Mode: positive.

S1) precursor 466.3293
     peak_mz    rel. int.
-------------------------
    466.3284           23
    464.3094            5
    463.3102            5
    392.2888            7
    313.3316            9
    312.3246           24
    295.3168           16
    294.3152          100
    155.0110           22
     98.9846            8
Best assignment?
Tentative composition C23H49NO6P+. This scan alone may not settle the call. RT 466 s.

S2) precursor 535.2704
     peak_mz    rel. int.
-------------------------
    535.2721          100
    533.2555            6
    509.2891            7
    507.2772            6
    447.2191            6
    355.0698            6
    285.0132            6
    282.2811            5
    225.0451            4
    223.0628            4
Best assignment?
Likely siloxane background ion. This scan alone may not settle the call. RT 534 s.

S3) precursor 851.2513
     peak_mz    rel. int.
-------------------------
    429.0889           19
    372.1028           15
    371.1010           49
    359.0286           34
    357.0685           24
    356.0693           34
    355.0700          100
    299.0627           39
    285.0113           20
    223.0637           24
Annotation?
Likely siloxane background ion. RT 649 s.

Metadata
Organism or sample type: Rattus norvegicus
Instrument: impact
Study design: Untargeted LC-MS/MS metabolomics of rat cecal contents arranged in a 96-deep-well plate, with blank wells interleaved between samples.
Run details: method: C18 reversed-phase UHPLC, positive mode, Bruker maXis Impact; material: cecal content
Keywords: GNPS, Metabolomics
